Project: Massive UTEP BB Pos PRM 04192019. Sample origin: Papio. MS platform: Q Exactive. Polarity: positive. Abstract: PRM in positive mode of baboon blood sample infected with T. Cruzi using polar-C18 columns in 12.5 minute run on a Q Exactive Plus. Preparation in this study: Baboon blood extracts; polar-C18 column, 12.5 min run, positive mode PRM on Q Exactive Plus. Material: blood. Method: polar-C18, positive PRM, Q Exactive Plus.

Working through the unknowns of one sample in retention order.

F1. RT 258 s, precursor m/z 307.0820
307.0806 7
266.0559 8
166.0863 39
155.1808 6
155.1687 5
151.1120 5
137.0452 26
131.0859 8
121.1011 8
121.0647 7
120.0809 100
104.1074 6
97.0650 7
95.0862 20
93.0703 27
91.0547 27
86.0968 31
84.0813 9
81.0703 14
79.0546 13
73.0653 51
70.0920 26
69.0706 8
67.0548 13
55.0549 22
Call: Low-mass fragments fit 131.0859 C10H11+, 120.0809 C8H10N+, 104.1074 C5H14NO+, 95.0862 C7H11+, 93.0703 C7H9+, 91.0547 C7H7+, 86.0968 C5H12N+, 84.0813 C5H10N+, 81.0703 C6H9+, 79.0546 C6H7+, 69.0706 C5H9+, 67.0548 C5H7+, 55.0549 C4H7+. Commonly read as 120.0809 (phenylalanine immonium), 91.0547 (benzyl or tropylium), 86.0968 (leucine or isoleucine immonium), though other structures fit. No formula scored well. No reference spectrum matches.

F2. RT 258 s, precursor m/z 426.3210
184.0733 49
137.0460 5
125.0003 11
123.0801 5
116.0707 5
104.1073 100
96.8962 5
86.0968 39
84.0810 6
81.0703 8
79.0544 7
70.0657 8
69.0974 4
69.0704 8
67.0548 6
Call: Low-mass fragments fit 104.1073 C5H14NO+, 86.0968 C5H12N+, 84.0810 C5H10N+, 81.0703 C6H9+, 79.0544 C6H7+, 70.0657 C4H8N+, 69.0704 C5H9+, 67.0548 C5H7+. Commonly read as 104.1073 (choline), though other structures fit. No formula scored well. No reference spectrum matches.

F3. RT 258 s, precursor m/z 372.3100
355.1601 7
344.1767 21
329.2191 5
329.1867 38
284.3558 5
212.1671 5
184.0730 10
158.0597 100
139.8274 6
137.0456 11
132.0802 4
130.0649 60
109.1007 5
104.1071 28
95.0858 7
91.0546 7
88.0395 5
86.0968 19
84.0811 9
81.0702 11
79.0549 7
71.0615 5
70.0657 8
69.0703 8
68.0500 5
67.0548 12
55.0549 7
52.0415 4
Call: Ion formula probably C21H42NO4+. This scan alone may not settle the call.
